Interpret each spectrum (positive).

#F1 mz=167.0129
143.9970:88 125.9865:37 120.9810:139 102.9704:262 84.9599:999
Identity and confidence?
Likely inorganic or metal-containing ion. Confidence 0.80. Retention 4.7 min.

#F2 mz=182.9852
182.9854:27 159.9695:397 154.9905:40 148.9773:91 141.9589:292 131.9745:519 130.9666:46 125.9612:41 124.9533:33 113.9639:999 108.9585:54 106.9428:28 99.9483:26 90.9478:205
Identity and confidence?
Likely inorganic or metal-containing ion. Confidence 0.80. Retention 4.7 min.

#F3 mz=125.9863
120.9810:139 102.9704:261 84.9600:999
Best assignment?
Probably not a sample metabolite as such: calcium adduct ion, CaC3H4NO2+. Confidence 0.65. Retention 4.7 min.

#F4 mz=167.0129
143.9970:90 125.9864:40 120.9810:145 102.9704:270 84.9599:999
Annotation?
Likely inorganic or metal-containing ion. Confidence 0.80. Retention 4.8 min.

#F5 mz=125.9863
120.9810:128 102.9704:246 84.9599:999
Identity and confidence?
Probably not a sample metabolite as such: calcium adduct ion, CaC3H4NO2+. Confidence 0.65. Retention 4.8 min.

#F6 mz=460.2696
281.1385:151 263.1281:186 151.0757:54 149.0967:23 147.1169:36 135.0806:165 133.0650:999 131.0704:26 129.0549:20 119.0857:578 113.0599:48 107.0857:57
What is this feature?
Tentative composition C26H38NO6+. Confidence 0.84. Retention 4.9 min.
Assigned peaks: 107.0857 C8H11+; 113.0599 C6H9O2+; 119.0857 C9H11+; 133.0650 C9H9O+; 135.0806 C9H11O+; 151.0757 C9H11O2+; 263.1281 C15H19O4+; 281.1385 C15H21O5+

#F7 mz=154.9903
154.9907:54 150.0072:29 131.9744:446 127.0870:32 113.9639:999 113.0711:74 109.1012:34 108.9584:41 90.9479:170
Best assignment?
Likely inorganic or metal-containing ion. Confidence 0.80. Retention 4.9 min.

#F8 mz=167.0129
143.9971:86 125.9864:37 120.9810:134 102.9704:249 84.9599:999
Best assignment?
Likely inorganic or metal-containing ion. Confidence 0.80. Retention 4.9 min.

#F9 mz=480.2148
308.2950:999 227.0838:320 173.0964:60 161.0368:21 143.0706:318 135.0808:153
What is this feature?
Composition C25H35ClNO6+; not identified further. This scan alone may not settle the call. Some main peaks are unassigned, so the spectrum may be mixed. Retention 4.9 min.

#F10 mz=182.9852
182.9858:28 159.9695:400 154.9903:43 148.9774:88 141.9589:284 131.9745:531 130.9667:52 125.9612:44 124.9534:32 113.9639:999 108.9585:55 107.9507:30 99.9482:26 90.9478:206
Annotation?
Likely inorganic or metal-containing ion. Confidence 0.80. Retention 5.0 min.

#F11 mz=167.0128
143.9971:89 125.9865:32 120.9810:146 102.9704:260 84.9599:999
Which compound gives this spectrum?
Likely inorganic or metal-containing ion. Confidence 0.80. Retention 5.0 min.

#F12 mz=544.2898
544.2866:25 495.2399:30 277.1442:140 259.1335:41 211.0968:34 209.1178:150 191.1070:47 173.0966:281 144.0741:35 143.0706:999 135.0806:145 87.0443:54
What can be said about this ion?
Ion C30H42NO8+, likely [M+NH4]+ of C30H38O8; structure open. Class: Benzene and substituted derivatives. Confidence 0.85. Retention 5.0 min.
Assigned peaks: 87.0443 C4H7O2+; 135.0806 C9H11O+; 143.0706 C7H11O3+; 173.0966 C12H13O+; 191.1070 C12H15O2+; 209.1178 C12H17O3+; 259.1335 C16H19O3+; 277.1442 C16H21O4+; 544.2866 C30H42NO8+ precursor

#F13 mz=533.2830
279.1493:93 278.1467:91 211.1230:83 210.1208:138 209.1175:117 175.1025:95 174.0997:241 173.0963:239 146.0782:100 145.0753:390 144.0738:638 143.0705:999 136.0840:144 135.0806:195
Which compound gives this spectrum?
Fragments with one fitting formula: 143.0705 C7H11O3+, 135.0806 C9H11O+. No formula scored well. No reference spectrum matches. Retention 5.1 min.

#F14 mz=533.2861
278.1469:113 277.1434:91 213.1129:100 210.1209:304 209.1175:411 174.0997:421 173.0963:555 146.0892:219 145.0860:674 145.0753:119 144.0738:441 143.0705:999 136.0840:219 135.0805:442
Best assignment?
Fragments with one fitting formula: 145.0860 C7H13O3+, 143.0705 C7H11O3+, 135.0805 C9H11O+. No formula scored well. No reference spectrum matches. Retention 5.1 min.

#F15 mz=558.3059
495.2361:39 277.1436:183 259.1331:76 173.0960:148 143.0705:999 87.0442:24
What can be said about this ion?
Ion C31H44NO8+, likely [M+NH4]+ of C31H40O8; structure open. Class: Benzene and substituted derivatives. Confidence 0.94. Retention 5.2 min.
Assigned peaks: 143.0705 C7H11O3+; 173.0960 C12H13O+; 259.1331 C16H19O3+; 277.1436 C16H21O4+
Possible structures for C31H40O8 [M+NH4]+ (probability): C=C(C)C(=O)OCC(O)COc1c(C)cc(Cc2cc(C)c(OCC(O)COC(=O)C(=C)C)c(C)c2)cc1C 9%; C=C(C)C(=O)OCC(O)COc1c(C)cc(C)cc1Cc1cc(C)cc(C)c1OCC(O)COC(=O)C(=C)C 4%; other 87%

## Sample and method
Organism: Homo sapiens
MS platform: Q Exactive
Study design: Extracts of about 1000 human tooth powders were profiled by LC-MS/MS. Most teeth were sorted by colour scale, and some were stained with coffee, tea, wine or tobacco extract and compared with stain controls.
Material: tooth powder
Extract: methanol-water (1:1)
Clinical group: no disease reported
Method: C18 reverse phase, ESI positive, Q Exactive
Title: phase2 1000 teeth
